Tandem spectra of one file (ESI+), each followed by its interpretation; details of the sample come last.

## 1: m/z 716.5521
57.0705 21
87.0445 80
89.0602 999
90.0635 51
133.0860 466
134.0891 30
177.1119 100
C36H78NO12+; most likely C36H74O12 as [M+NH4]+. No structure assigned. RT 598 s.
Annotated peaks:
177.1119 = C8H17O4+
133.0860 = C6H13O3+
89.0602 = C4H9O2+
87.0445 = C4H7O2+
Candidates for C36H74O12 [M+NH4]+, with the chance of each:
CCCCCCCCCCCCCCOCCOCCOCCOCCOCCOCCOCCOCCOCCOCCOCCO, p=0.46
none of these, p=0.54

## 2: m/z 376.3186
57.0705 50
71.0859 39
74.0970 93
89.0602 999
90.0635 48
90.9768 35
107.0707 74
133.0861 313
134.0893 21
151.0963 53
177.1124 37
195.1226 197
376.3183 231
By mass alone: 133.0861 C6H13O3+, 107.0707 C4H11O3+, 89.0602 C4H9O2+, 74.0970 C4H12N+. RT 592 s.

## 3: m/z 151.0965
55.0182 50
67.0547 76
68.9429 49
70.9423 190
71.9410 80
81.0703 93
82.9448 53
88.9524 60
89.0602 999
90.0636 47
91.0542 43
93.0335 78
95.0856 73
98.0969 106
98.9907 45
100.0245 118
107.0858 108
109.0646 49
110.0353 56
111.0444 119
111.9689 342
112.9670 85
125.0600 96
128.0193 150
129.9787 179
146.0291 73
C6H15O4+; most likely C6H14O4 as [M+H]+. No structure assigned. Much of the strong signal is not assigned to this ion. RT 595 s.

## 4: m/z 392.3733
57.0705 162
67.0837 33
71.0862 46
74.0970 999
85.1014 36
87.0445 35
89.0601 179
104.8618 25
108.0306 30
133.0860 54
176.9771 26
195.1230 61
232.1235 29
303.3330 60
Tentative composition C22H50NO4+. Likely class: Organooxygen compounds. RT 589 s.
Annotated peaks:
71.0862 = C5H11+
57.0705 = C4H9+

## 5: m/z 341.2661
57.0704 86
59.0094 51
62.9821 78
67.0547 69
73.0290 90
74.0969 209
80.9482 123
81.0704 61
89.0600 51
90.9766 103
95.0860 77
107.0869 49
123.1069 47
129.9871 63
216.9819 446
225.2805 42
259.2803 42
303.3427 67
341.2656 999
Tentative composition C18H38NaO4+. This ion alone may not settle the call. RT 589 s.

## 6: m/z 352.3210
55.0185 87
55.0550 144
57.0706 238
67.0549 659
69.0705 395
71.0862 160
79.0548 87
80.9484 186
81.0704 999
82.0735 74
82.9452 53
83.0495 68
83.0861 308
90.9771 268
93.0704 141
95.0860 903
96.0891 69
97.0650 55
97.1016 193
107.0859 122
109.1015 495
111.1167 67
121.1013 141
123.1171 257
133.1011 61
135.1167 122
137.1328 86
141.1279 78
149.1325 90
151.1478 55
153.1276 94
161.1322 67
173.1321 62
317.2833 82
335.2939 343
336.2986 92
The ion is C22H42NO2+. RT 600 s.
Annotated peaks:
173.1321 = C13H17+
161.1322 = C12H17+
153.1276 = C10H17O+
151.1478 = C11H19+
149.1325 = C11H17+
141.1279 = C9H17O+
137.1328 = C10H17+
135.1167 = C10H15+
133.1011 = C10H13+
123.1171 = C9H15+
121.1013 = C9H13+
111.1167 = C8H15+
109.1015 = C8H13+
107.0859 = C8H11+
97.1016 = C7H13+
97.0650 = C6H9O+
95.0860 = C7H11+
93.0704 = C7H9+
83.0861 = C6H11+
83.0495 = C5H7O+
81.0704 = C6H9+
79.0548 = C6H7+
71.0862 = C5H11+
69.0705 = C5H9+
67.0549 = C5H7+
57.0706 = C4H9+
55.0550 = C4H7+
55.0185 = C3H3O+

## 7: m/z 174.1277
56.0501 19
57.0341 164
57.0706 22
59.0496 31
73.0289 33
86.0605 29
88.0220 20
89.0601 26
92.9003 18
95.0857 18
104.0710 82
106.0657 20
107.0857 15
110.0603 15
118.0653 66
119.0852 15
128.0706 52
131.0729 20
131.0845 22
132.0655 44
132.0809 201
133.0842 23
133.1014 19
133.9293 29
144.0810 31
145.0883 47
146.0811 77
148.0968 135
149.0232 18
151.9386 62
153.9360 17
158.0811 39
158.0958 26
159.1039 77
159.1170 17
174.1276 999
Tentative composition C12H16N+. RT 594 s.

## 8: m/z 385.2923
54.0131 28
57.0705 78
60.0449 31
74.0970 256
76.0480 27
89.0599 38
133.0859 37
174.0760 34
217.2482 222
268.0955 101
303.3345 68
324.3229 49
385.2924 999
By mass alone: 133.0859 C6H13O3+, 89.0599 C4H9O2+, 60.0449 C2H6NO+. RT 588 s.

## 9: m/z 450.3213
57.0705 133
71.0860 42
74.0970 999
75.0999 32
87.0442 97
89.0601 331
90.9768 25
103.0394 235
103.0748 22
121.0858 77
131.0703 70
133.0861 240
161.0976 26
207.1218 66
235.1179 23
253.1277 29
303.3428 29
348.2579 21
Tentative composition C26H44NO5+. RT 591 s.
Annotated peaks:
131.0703 = C6H11O3+
121.0858 = C5H13O3+
103.0394 = C4H7O3+
87.0442 = C4H7O2+
74.0970 = C4H12N+
71.0860 = C5H11+
57.0705 = C4H9+

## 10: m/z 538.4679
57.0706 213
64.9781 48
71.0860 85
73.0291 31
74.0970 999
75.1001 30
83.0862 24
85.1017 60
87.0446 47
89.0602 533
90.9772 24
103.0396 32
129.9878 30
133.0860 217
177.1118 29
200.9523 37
Tentative composition C29H64NO7+. RT 596 s.
Annotated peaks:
87.0446 = C4H7O2+
85.1017 = C6H13+
71.0860 = C5H11+
57.0706 = C4H9+

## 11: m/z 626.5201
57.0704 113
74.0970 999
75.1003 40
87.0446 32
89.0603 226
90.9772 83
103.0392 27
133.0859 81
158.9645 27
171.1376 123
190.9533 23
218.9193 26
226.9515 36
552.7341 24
Tentative composition C33H72NO9+. This spectrum alone may not be enough to confirm it. RT 588 s.
Annotated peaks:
171.1376 = C10H19O2+
57.0704 = C4H9+

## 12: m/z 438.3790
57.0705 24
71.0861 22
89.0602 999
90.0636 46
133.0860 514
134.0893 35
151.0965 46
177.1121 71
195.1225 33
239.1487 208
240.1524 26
C23H52NO6+; most likely C23H48O6 as [M+NH4]+. No structure assigned. RT 593 s.
Annotated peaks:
239.1487 = C10H23O6+
151.0965 = C6H15O4+
Candidates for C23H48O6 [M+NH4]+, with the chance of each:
2-[2-[2-[2-(2-tridecoxyethoxy)ethoxy]ethoxy]ethoxy]ethanol, CCCCCCCCCCCCCOCCOCCOCCOCCOCCO, p=0.20
CCCCCCCCCCCC(C)OCCOCCOCCOCCOCCO (in silico), p=0.11
none of these, p=0.69

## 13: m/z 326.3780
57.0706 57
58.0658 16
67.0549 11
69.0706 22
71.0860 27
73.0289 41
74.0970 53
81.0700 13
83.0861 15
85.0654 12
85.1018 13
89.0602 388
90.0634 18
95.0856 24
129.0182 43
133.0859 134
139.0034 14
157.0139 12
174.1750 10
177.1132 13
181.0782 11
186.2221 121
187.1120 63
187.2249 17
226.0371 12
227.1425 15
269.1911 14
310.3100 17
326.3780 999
The ion is C22H48N+. RT 589 s.

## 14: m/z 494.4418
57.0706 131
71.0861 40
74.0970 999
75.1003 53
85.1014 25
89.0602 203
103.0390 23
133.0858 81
Tentative composition C27H60NO6+. RT 597 s.
Annotated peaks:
57.0706 = C4H9+

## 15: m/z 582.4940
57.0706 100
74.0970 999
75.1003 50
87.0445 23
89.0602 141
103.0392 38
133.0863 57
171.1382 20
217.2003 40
Tentative composition C31H68NO8+. RT 589 s.
Annotated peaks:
57.0706 = C4H9+

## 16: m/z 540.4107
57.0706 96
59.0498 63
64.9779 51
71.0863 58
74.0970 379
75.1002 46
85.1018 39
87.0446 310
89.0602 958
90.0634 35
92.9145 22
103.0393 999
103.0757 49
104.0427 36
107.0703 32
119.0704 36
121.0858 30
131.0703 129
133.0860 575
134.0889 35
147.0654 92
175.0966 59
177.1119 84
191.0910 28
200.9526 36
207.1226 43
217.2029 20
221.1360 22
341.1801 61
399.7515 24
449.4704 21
Tentative composition C27H58NO9+. RT 590 s.
Annotated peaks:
207.1226 = C9H19O5+
177.1119 = C8H17O4+
175.0966 = C8H15O4+
147.0654 = C6H11O4+
133.0860 = C6H13O3+
131.0703 = C6H11O3+
103.0757 = C5H11O2+
103.0393 = C4H7O3+
89.0602 = C4H9O2+
87.0446 = C4H7O2+
71.0863 = C5H11+
59.0498 = C3H7O+
57.0706 = C4H9+

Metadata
Mass spectrometer: Q Exactive HF
Study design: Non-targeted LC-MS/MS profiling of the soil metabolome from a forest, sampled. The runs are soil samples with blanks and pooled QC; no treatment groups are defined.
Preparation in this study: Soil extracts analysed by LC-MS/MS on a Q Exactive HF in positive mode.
Run type: pooled QC
Study: Tuebingen Forest Soil Meta-Metabolome
Tags: Soil, Meta-Metabolome
Accession: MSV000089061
